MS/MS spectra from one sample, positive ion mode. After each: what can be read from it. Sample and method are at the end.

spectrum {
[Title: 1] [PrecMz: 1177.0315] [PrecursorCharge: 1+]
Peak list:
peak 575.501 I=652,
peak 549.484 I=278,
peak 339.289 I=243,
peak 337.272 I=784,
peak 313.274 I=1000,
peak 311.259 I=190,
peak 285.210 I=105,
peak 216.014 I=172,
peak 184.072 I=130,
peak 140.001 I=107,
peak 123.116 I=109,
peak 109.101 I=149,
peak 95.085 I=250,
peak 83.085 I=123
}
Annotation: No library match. No formula scored well. By mass alone: 109.101 C8H13+, 95.085 C7H11+, 83.085 C6H11+. tR 538 s. Collision energy 32.

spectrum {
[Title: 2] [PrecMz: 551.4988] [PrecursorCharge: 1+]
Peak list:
peak 551.501 I=1000 <C35H67O4+ precursor>,
peak 267.210 I=256 <C20H27+>,
peak 211.148 I=43 <C16H19+>,
peak 123.116 I=44,
peak 109.101 I=89 <C8H13+>,
peak 97.101 I=44 <C7H13+>,
peak 95.085 I=167 <C7H11+>,
peak 85.101 I=119 <C6H13+>,
peak 83.085 I=86 <C6H11+>,
peak 81.070 I=119 <C6H9+>,
peak 71.085 I=202 <C5H11+>,
peak 69.070 I=68 <C5H9+>,
peak 67.054 I=74 <C5H7+>,
peak 57.070 I=255 <C4H9+>
}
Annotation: Ion formula probably C35H67O4+. tR 551 s. Collision energy 32.

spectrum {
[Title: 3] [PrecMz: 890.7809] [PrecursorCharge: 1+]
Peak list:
peak 855.743 I=511 <C55H99O6+ (loss of H2O + NH3)>,
peak 617.510 I=450 <C39H69O5+>,
peak 599.501 I=445,
peak 577.517 I=758 <C37H69O4+>,
peak 571.471 I=575,
peak 545.455 I=536 <C35H61O4+>,
peak 261.221 I=406 <C18H29O+>,
peak 121.101 I=407,
peak 95.085 I=882 <C7H11+>,
peak 93.070 I=566 <C7H9+>,
peak 81.070 I=1000 <C6H9+>,
peak 79.054 I=423 <C6H7+>,
peak 69.070 I=462 <C5H9+>,
peak 67.054 I=825 <C5H7+>
}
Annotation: Ion C55H104NO7+, likely [M+NH4]+ of C55H100O7; structure open. A better scan would help confirm this. Estimated probability 0.85. tR 573 s. Collision energy 32.

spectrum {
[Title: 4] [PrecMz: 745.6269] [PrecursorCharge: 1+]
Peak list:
peak 604.609 I=134,
peak 198.084 I=265,
peak 197.080 I=1000,
peak 149.132 I=118 <C11H17+>,
peak 135.117 I=109 <C10H15+>,
peak 123.116 I=99,
peak 121.101 I=140,
peak 109.101 I=189 <C8H13+>,
peak 107.085 I=127 <C8H11+>,
peak 95.085 I=288 <C7H11+>,
peak 93.070 I=132 <C7H9+>,
peak 81.070 I=375 <C6H9+>,
peak 69.070 I=141 <C5H9+>,
peak 67.054 I=97 <C5H7+>
}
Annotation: Ion formula probably C42H86N2O6P+. A better scan would help confirm this. Estimated probability 0.83. tR 557 s. Collision energy 32.

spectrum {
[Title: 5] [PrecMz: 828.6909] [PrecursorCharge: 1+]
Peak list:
peak 810.682 I=327 <C48H92NO8+ (loss of H2O)>,
peak 687.628 I=96 <C45H83O4+>,
peak 648.629 I=281 <C42H82NO3+>,
peak 630.619 I=205 <C42H80NO2+>,
peak 282.279 I=66 <C18H36NO+>,
peak 264.268 I=1000 <C18H34N+>,
peak 252.268 I=159 <C17H34N+>,
peak 184.073 I=135 <C9H12O4+•>,
peak 95.085 I=55 <C7H11+>,
peak 82.065 I=74 <C5H8N+>,
peak 81.070 I=49 <C6H9+>,
peak 67.054 I=52 <C5H7+>
}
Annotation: Ion C48H94NO9+, likely [M+H]+ of C48H93NO9; structure open. Class: Sphingolipids. Estimated probability 0.96. tR 563 s. Collision energy 32.

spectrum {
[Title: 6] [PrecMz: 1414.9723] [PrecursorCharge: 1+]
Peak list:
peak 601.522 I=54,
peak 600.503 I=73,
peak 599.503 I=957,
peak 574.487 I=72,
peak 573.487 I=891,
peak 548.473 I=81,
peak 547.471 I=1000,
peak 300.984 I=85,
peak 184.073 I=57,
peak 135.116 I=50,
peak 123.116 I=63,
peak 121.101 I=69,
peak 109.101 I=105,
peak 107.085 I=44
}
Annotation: Ion formula probably C77H142NO17P2+. Much of the strong signal is not assigned to this ion. tR 571 s. Collision energy 32.

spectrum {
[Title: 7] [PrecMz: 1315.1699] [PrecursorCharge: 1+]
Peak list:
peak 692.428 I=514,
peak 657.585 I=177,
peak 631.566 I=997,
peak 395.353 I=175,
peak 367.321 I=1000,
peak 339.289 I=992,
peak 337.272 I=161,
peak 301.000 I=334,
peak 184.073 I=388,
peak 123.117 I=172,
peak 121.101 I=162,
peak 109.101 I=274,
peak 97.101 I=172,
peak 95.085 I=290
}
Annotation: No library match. No formula scored well. By mass alone: 109.101 C8H13+, 97.101 C7H13+, 95.085 C7H11+. tR 561 s. Collision energy 32.

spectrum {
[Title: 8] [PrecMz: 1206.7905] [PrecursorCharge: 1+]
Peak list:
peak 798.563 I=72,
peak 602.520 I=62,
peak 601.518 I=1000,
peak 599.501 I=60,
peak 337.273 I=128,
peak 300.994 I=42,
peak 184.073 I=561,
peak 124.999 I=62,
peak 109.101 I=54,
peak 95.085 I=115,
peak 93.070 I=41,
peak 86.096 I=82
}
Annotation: Ion formula probably C63H118NO16P2+. Much of the strong signal is not assigned to this ion. tR 540 s. Collision energy 32.

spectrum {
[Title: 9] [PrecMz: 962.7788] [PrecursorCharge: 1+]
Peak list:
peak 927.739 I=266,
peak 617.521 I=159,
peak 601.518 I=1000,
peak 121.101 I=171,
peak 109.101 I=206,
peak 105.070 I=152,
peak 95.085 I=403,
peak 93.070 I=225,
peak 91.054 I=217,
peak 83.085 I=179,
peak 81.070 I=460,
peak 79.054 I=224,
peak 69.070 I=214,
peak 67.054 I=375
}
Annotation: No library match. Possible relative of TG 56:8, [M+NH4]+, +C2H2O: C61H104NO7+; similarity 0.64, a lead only. No formula scored well. Precursor loses H2O + NH3 to 927.739. By mass alone: 109.101 C8H13+, 105.070 C8H9+, 95.085 C7H11+, 93.070 C7H9+, 91.054 C7H7+, 83.085 C6H11+, 81.070 C6H9+, 79.054 C6H7+, 69.070 C5H9+, 67.054 C5H7+. Possible markers: 91.054 (benzyl or tropylium). tR 561 s. Collision energy 32.

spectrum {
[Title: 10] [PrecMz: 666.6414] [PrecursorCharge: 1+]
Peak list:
peak 666.640 I=1000 <C42H84NO4+ precursor>,
peak 648.629 I=677 <C42H82NO3+ (loss of H2O)>,
peak 631.566 I=479,
peak 367.320 I=191 <C23H43O3+>,
peak 339.289 I=222 <C21H39O3+>,
peak 300.289 I=232 <C18H38NO2+>,
peak 282.279 I=344 <C18H36NO+>,
peak 264.268 I=323 <C18H34N+>,
peak 95.085 I=162 <C7H11+>,
peak 83.085 I=148 <C6H11+>,
peak 81.070 I=176 <C6H9+>,
peak 69.070 I=178 <C5H9+>,
peak 67.054 I=155 <C5H7+>,
peak 60.044 I=606 <C2H6NO+>
}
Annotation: A weak lead: Cer 42:1;O3, C42H83NO4, [M+H]+. Estimated probability 0.52. tR 558 s. Collision energy 32.

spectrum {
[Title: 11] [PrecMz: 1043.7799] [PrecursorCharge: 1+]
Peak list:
peak 623.503 I=503,
peak 306.279 I=1000 <C20H36NO+>,
peak 184.073 I=61 <C5H15NO4P+>,
peak 109.101 I=44 <C8H13+>,
peak 95.085 I=64 <C7H11+>,
peak 93.070 I=40 <C7H9+>,
peak 91.054 I=48 <C7H7+>,
peak 81.070 I=71 <C6H9+>
}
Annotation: Ion C61H108N2O9P+, likely [M+NH4]+ of C61H104NO9P; structure open. Estimated probability 0.77. tR 547 s. Collision energy 32.
Structure candidates for C61H104NO9P [M+NH4]+, most likely first: CCC=CCC=CCC=CCC=CCC=CCC=CCCC(=O)OC(COC(=O)CCCCCCCCCCCCCCC)COP(=O)(O)OCCNC(=O)CCCCCCCC=CCC=CCCCCC (9%); CCC=CCC=CCC=CCC=CCC=CCC=CCCC(=O)OCC(COP(=O)(O)OCCNC(=O)CCCCCCCC=CCC=CCCCCC)OC(=O)CCCCCCCCCCCCCCC (4%); not listed (87%)

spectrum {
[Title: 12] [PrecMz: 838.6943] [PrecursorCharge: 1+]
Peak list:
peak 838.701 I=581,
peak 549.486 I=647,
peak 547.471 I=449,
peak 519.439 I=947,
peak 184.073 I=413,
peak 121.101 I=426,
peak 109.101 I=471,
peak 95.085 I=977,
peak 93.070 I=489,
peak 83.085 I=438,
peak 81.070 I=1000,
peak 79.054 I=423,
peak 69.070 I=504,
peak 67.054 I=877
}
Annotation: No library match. No formula scored well. By mass alone: 109.101 C8H13+, 95.085 C7H11+, 93.070 C7H9+, 83.085 C6H11+, 81.070 C6H9+, 79.054 C6H7+, 69.070 C5H9+, 67.054 C5H7+. tR 572 s. Collision energy 32.

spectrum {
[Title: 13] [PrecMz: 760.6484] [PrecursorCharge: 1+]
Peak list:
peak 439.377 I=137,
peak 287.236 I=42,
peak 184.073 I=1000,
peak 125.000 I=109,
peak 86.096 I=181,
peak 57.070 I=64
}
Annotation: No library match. No formula scored well. By mass alone: 86.096 C5H12N+, 57.070 C4H9+. tR 571 s. Collision energy 32.

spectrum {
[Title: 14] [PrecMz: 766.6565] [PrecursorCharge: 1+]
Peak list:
peak 766.663 I=153 <C46H88NO7+ precursor>,
peak 625.516 I=299,
peak 577.519 I=627 <C37H69O4+>,
peak 493.388 I=1000 <C30H53O5+>,
peak 467.372 I=966 <C28H51O5+>,
peak 109.101 I=507 <C8H13+>,
peak 97.101 I=119 <C7H13+>,
peak 95.085 I=260 <C7H11+>,
peak 83.085 I=197 <C6H11+>,
peak 81.070 I=255 <C6H9+>,
peak 71.085 I=142 <C5H11+>,
peak 69.070 I=189 <C5H9+>,
peak 67.054 I=489 <C5H7+>,
peak 57.070 I=224 <C4H9+>
}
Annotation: Ion formula probably C46H88NO7+. tR 551 s. Collision energy 32.

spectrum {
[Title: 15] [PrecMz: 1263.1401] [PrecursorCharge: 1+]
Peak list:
peak 640.585 I=62,
peak 631.562 I=94,
peak 606.549 I=75,
peak 605.550 I=1000,
peak 367.322 I=134 <C23H43O3+>,
peak 341.304 I=781 <C21H41O3+>,
peak 339.289 I=854 <C21H39O3+>,
peak 313.272 I=129 <C19H37O3+>,
peak 300.993 I=78,
peak 184.073 I=94,
peak 121.101 I=60,
peak 109.101 I=115 <C8H13+>,
peak 97.101 I=72 <C7H13+>,
peak 95.085 I=157 <C7H11+>
}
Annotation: Composition C78H152NO10+; not identified further. Class: Glycerolipids. Another ion of the same compound would help confirm this. Estimated probability 0.98. tR 562 s. Collision energy 32.

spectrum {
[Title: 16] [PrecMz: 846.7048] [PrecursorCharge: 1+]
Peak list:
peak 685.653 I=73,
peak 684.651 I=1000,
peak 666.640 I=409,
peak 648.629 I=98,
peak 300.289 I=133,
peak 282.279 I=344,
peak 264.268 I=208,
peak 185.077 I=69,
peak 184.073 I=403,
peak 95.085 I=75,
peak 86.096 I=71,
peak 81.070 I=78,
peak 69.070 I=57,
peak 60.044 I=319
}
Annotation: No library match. No formula scored well. Precursor loses C6H10O5 to 684.651, C6H12O6 to 666.640. By mass alone: 95.085 C7H11+, 86.096 C5H12N+, 81.070 C6H9+, 69.070 C5H9+, 60.044 C2H6NO+. tR 557 s. Collision energy 32.

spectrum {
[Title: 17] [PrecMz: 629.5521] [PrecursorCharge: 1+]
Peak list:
peak 629.550 I=1000 <C41H73O4+ precursor>,
peak 135.117 I=43 <C10H15+>,
peak 123.117 I=43,
peak 121.101 I=55,
peak 109.101 I=101 <C8H13+>,
peak 97.101 I=60 <C7H13+>,
peak 95.085 I=220 <C7H11+>,
peak 93.070 I=62 <C7H9+>,
peak 83.085 I=95 <C6H11+>,
peak 81.070 I=236 <C6H9+>,
peak 79.054 I=55 <C6H7+>,
peak 69.070 I=120 <C5H9+>,
peak 67.054 I=191 <C5H7+>,
peak 55.054 I=80 <C4H7+>
}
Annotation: Ion formula probably C41H73O4+. tR 550 s. Collision energy 32.

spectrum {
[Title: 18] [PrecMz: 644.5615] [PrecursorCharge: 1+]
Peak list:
peak 626.587 I=802,
peak 385.273 I=157,
peak 311.237 I=208 <C22H31O+>,
peak 293.226 I=141 <C22H29+>,
peak 264.268 I=429 <C18H34N+>,
peak 262.253 I=1000 <C18H32N+>,
peak 95.085 I=142 <C7H11+>,
peak 91.054 I=127 <C7H7+>,
peak 82.065 I=176,
peak 81.070 I=174 <C6H9+>,
peak 79.054 I=133 <C6H7+>,
peak 71.085 I=130 <C5H11+>,
peak 67.054 I=174 <C5H7+>,
peak 57.070 I=181 <C4H9+>
}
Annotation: Ion formula probably C41H74NO4+. Estimated probability 0.72. tR 542 s. Collision energy 32.

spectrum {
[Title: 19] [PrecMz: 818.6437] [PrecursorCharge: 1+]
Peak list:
peak 818.644 I=219 <C47H90NNaO6P+ precursor>,
peak 633.582 I=159,
peak 185.076 I=42,
peak 184.073 I=1000,
peak 125.000 I=115,
peak 86.096 I=192 <C5H12N+>
}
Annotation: Ion formula probably C47H90NNaO6P+. Another ion of the same compound would help confirm this. Estimated probability 0.87. tR 541 s. Collision energy 32.

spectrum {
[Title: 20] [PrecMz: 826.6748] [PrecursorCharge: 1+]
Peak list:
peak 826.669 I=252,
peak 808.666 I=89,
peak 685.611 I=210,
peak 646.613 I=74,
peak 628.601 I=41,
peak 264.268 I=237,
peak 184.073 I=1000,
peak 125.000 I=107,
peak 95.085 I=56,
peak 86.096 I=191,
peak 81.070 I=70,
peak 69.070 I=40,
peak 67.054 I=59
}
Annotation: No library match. No formula scored well. By mass alone: 95.085 C7H11+, 86.096 C5H12N+, 81.070 C6H9+, 67.054 C5H7+. tR 550 s. Collision energy 32.

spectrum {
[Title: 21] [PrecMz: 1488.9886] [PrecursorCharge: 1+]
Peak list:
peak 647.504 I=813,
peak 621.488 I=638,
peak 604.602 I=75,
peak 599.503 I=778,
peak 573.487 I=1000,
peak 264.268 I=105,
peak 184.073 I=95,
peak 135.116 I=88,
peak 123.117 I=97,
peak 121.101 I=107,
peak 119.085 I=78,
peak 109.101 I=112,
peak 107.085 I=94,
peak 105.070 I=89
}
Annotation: Ion formula probably C83H144NO17P2+. Much of the strong signal is not assigned to this ion. tR 567 s. Collision energy 32.

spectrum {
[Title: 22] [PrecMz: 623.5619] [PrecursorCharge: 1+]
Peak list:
peak 623.567 I=161 <C39H75O5+ precursor>,
peak 605.543 I=811,
peak 341.305 I=1000 <C21H41O3+>,
peak 339.289 I=854 <C21H39O3+>,
peak 109.101 I=170 <C8H13+>,
peak 97.101 I=181 <C7H13+>,
peak 95.085 I=315 <C7H11+>,
peak 83.085 I=236 <C6H11+>,
peak 81.070 I=269 <C6H9+>,
peak 71.085 I=249 <C5H11+>,
peak 69.070 I=247 <C5H9+>,
peak 67.054 I=193 <C5H7+>,
peak 57.070 I=342 <C4H9+>,
peak 55.054 I=143 <C4H7+>
}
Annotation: Ion formula probably C39H75O5+. tR 562 s. Collision energy 32.

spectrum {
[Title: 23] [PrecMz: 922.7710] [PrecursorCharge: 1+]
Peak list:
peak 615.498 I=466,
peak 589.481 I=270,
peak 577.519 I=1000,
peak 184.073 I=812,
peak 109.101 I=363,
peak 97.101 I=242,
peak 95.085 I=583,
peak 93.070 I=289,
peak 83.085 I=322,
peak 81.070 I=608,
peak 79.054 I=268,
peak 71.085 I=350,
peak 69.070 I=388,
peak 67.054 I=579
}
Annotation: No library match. No formula scored well. By mass alone: 109.101 C8H13+, 97.101 C7H13+, 95.085 C7H11+, 93.070 C7H9+, 83.085 C6H11+, 81.070 C6H9+, 79.054 C6H7+, 71.085 C5H11+, 69.070 C5H9+, 67.054 C5H7+. tR 557 s. Collision energy 32.

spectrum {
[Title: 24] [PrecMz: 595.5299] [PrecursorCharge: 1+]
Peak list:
peak 595.528 I=199 <C37H71O5+ precursor>,
peak 577.518 I=862 <C37H69O4+ (loss of H2O)>,
peak 339.289 I=858 <C21H39O3+>,
peak 313.273 I=1000 <C19H37O3+>,
peak 109.101 I=140 <C8H13+>,
peak 97.101 I=131 <C7H13+>,
peak 95.085 I=254 <C7H11+>,
peak 85.101 I=119 <C6H13+>,
peak 83.085 I=204 <C6H11+>,
peak 81.070 I=202 <C6H9+>,
peak 71.085 I=203 <C5H11+>,
peak 69.070 I=220 <C5H9+>,
peak 67.054 I=143 <C5H7+>,
peak 57.070 I=287 <C4H9+>
}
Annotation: Ion formula probably C37H71O5+. tR 549 s. Collision energy 32.

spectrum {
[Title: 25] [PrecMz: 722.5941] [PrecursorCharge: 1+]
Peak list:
peak 722.592 I=173 <C43H80NO7+ precursor>,
peak 603.534 I=943 <C39H71O4+>,
peak 577.518 I=137 <C37H69O4+>,
peak 423.310 I=1000 <C25H43O5+>,
peak 111.044 I=128 <C6H7O2+>,
peak 109.101 I=145 <C8H13+>,
peak 97.101 I=129 <C7H13+>,
peak 95.085 I=274 <C7H11+>,
peak 85.028 I=352 <C4H5O2+>,
peak 83.085 I=186 <C6H11+>,
peak 81.070 I=236 <C6H9+>,
peak 69.070 I=243 <C5H9+>,
peak 67.054 I=183 <C5H7+>,
peak 55.054 I=127 <C4H7+>
}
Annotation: Ion formula probably C43H80NO7+. tR 545 s. Collision energy 32.

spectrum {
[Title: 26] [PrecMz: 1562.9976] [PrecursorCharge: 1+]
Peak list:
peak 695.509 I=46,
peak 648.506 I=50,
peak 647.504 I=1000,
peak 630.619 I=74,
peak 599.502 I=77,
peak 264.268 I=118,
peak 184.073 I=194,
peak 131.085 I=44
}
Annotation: Ion formula probably C89H146NO17P2+. Much of the strong signal is not assigned to this ion. tR 563 s. Collision energy 32.

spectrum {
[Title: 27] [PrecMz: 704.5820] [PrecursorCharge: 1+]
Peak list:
peak 704.585 I=145 <C43H78NO6+ precursor>,
peak 687.556 I=127 <C43H75O6+ (loss of NH3)>,
peak 599.503 I=348 <C39H67O4+>,
peak 407.315 I=1000 <C25H43O4+>,
peak 263.236 I=78 <C18H31O+>,
peak 184.073 I=260 <C9H12O4+•>,
peak 123.117 I=66,
peak 109.101 I=103 <C8H13+>,
peak 95.085 I=198 <C7H11+>,
peak 93.070 I=76 <C7H9+>,
peak 81.070 I=269 <C6H9+>,
peak 71.049 I=131 <C4H7O+>,
peak 69.070 I=85 <C5H9+>,
peak 67.054 I=222 <C5H7+>
}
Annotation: Ion formula probably C43H78NO6+. tR 544 s. Collision energy 32.

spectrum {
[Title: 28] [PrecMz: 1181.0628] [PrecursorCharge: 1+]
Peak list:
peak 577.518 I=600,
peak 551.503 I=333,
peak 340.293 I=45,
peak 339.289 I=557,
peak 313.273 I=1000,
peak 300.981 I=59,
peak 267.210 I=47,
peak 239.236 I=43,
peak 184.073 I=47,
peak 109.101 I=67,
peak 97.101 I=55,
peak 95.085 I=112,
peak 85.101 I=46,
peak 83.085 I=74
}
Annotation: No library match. No formula scored well. By mass alone: 109.101 C8H13+, 97.101 C7H13+, 95.085 C7H11+, 83.085 C6H11+. tR 550 s. Collision energy 32.

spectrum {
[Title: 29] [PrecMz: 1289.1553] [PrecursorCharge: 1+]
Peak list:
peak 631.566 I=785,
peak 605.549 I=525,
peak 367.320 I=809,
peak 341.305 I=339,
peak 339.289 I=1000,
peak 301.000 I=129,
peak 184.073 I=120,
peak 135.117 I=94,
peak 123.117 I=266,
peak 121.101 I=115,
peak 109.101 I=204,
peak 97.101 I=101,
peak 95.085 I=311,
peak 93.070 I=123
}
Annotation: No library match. No formula scored well. By mass alone: 135.117 C10H15+, 109.101 C8H13+, 97.101 C7H13+, 95.085 C7H11+, 93.070 C7H9+. tR 561 s. Collision energy 32.

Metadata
Source: Mus musculus
MS platform: Thermo Q Exactive HF hybrid Orbitrap
Material: liver
Medium: standard chow diet
Data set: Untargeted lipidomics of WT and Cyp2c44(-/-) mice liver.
